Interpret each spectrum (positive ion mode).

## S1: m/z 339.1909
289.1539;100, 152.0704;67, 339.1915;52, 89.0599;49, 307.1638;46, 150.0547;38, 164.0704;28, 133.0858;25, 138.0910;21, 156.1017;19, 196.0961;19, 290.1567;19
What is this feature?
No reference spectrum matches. Formula candidates: C17H27N2O5+, score 0.80. The first would be C17H26N2O5 as [M+H]+. Under C17H27N2O5+: fragment formulas: 289.1539 C16H21N2O3+, 196.0961 C10H14NO3+, 164.0704 C9H10NO2+, 156.1017 C8H14NO2+, 152.0704 C8H10NO2+, 150.0547 C8H8NO2+, 138.0910 C8H12NO+. Energy setting: 28.

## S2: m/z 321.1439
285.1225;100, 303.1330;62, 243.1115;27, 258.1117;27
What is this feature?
Likely formula C16H20N2O5 ([M+H]+, ion C16H21N2O5+). (p = 0.84). Energy setting: 28.
Chance of each structure for C16H20N2O5 [M+H]+: 5-(3-carboxypropanoylamino)-2-piperidin-1-ylbenzoic acid, O=C(O)CCC(=O)Nc1ccc(N2CCCCC2)c(C(=O)O)c1 0.27; Cc1ncc(CO)c(Cc2nc(C)c(O)c(CO)c2CO)c1O 0.15; something else 0.58
Peak assignments: 303.1330 C16H19N2O4+ (loss of H2O); 285.1225 C16H17N2O3+ (loss of 2 H2O); 258.1117 C15H16NO3+ (loss of CH5NO2)

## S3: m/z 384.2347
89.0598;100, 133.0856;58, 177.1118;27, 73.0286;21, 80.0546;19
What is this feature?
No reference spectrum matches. Formula candidates: C18H35NNaO6+, score 0.09. Low-mass fragments fit 133.0856 C6H13O3+, 89.0598 C4H9O2+, 73.0286 C3H5O2+. Possible markers: 133.0856 (polyethylene glycol unit), 89.0598 (polyethylene glycol unit). Energy setting: 28.

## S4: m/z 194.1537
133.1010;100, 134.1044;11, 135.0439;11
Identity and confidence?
Ion formula probably C12H20NO+. (p = 0.76). Energy setting: 28.
Peak assignments: 133.1010 C10H13+ (loss of C2H7NO)

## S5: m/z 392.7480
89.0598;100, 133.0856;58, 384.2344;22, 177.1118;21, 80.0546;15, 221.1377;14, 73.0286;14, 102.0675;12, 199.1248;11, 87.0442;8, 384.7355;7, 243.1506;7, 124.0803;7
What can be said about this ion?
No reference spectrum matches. No formula scored well. Low-mass fragments fit 133.0856 C6H13O3+, 89.0598 C4H9O2+, 87.0442 C4H7O2+, 73.0286 C3H5O2+. Possible markers: 133.0856 (polyethylene glycol unit), 89.0598 (polyethylene glycol unit). Energy setting: 28.

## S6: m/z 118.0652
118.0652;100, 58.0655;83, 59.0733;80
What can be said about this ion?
The ion is C8H8N+. Energy setting: 28.

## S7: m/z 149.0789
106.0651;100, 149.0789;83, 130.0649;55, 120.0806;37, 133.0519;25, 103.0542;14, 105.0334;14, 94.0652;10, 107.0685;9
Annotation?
Likely formula C9H9NO ([M+H]+, ion C9H10NO+). The selected precursor is its M+1 isotope peak. (p = 0.93). Energy setting: 28.

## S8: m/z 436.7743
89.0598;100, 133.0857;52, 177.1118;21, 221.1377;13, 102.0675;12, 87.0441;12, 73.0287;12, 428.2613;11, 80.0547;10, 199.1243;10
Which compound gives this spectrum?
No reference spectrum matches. No formula scored well. Low-mass fragments fit 133.0857 C6H13O3+, 89.0598 C4H9O2+, 87.0441 C4H7O2+, 73.0287 C3H5O2+. Possible markers: 133.0857 (polyethylene glycol unit), 89.0598 (polyethylene glycol unit). Energy setting: 28.
